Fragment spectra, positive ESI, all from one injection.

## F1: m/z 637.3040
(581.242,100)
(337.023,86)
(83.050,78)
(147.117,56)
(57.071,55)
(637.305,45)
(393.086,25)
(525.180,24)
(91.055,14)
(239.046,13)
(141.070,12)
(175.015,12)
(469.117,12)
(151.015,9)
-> Neutral losses: C4H8 to 581.242. Tentative composition C33H51O8P2+. Confidence 0.66. Eluted at 8.6 min.

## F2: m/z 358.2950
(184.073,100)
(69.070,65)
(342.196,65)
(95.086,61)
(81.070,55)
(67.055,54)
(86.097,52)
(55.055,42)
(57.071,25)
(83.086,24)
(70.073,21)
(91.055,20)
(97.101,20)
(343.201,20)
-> Fragments with one fitting formula: 95.086 C7H11+, 81.070 C6H9+, 69.070 C5H9+. Eluted at 8.6 min.

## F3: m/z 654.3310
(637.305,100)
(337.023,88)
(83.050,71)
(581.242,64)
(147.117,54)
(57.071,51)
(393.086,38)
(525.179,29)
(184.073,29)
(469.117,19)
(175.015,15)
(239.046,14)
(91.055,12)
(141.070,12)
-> Neutral losses: NH3 to 637.305. Tentative composition C33H54NO8P2+. Confidence 0.79. Eluted at 8.5 min.

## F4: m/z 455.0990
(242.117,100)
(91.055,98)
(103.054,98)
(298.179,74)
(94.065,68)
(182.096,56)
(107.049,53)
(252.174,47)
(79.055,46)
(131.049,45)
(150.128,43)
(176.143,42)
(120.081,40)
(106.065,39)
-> Fragments with one fitting formula: 103.054 C8H7+, 94.065 C6H8N+, 91.055 C7H7+. Often a marker: 91.055 (benzyl or tropylium); isomers are possible. Eluted at 8.7 min.

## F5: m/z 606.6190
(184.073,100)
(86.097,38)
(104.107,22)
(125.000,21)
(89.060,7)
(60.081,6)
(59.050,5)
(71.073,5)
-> Fragments with one fitting formula: 104.107 C5H14NO+, 89.060 C4H9O2+, 86.097 C5H12N+. Often a marker: 104.107 (choline); isomers are possible. Eluted at 8.7 min.

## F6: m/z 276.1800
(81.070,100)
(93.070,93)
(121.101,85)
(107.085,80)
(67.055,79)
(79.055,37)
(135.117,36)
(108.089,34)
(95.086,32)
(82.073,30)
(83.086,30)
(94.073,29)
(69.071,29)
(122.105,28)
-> Tentative composition C13H26NO5+. Confidence 0.53. Eluted at 8.7 min.

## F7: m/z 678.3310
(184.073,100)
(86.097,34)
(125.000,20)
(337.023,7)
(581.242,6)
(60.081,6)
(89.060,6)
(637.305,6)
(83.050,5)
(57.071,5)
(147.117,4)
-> Fragments with one fitting formula: 89.060 C4H9O2+, 86.097 C5H12N+, 60.081 C3H10N+. Eluted at 8.5 min.

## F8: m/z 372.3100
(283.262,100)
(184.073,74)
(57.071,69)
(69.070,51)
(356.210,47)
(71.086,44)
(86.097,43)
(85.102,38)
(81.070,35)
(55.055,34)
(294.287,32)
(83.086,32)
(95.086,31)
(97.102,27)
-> Fragments with one fitting formula: 71.086 C5H11+, 69.070 C5H9+, 57.071 C4H9+. Eluted at 8.7 min.

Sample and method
Organism or sample type: Papio
Acquired on: Q Exactive
Preparation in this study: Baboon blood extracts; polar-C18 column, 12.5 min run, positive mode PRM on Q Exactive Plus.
Material: blood
Method: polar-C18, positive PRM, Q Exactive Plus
Dataset: Massive UTEP BB Pos PRM 04192019
